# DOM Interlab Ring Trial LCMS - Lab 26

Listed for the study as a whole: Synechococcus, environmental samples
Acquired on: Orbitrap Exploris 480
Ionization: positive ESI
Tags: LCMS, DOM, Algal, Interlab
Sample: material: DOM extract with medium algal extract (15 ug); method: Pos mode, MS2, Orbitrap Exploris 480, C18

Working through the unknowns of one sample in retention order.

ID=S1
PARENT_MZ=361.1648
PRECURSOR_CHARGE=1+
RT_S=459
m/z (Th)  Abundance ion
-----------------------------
202.0777  63
203.0842  10
213.1272  8         C15H17O+ (C5H8O5 lost)
227.1065  9         C15H15O2+ (C5H10O4 lost)
241.1220  10        C16H17O2+ (C4H8O4 lost)
255.1383  13        C17H19O2+ (C3H6O4 lost)
269.1174  10        C17H17O3+ (C3H8O3 lost)
283.1328  10        C18H19O3+ (C2H6O3 lost)
287.1632  11        C18H23O3+ (C2H2O3 lost)
301.1429  22        C18H21O4+ (C2H4O2 lost)
301.1783  11
311.1272  9         C19H19O4+ (CH6O2 lost)
315.1582  13        C19H23O4+ (CH2O2 lost)
329.1382  14        C19H21O5+ (CH4O lost)
329.1749  13
343.1534  15        C20H23O5+ (H2O lost)
343.1914  11
361.1636  100       C20H25O6+ precursor
Result: Likely formula C20H24O6 ([M+H]+, ion C20H25O6+). (p = 0.85)

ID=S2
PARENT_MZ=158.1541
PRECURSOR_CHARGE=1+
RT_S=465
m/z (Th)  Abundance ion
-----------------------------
46.0287   2         CH4NO+ (C8H16 lost)
57.0699   3         C4H9+ (C5H11NO lost)
97.0076   1
102.0913  14        C5H12NO+ (C4H8 lost)
106.9919  4
114.9715  1
125.0025  12
130.0079  1
148.0186  3
158.1540  100       C9H20NO+ precursor
Result: Likely formula C9H19NO ([M+H]+, ion C9H20NO+). (p = 0.83)

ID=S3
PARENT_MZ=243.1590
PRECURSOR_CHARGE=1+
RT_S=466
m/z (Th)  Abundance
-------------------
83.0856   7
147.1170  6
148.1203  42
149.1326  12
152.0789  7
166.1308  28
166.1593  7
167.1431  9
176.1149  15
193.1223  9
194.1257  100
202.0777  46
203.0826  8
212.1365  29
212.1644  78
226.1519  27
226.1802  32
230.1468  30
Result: Ion formula C13H23O4+; adduct and structure open. A better scan would help confirm this. Some main peaks are unassigned, so the spectrum may be mixed.
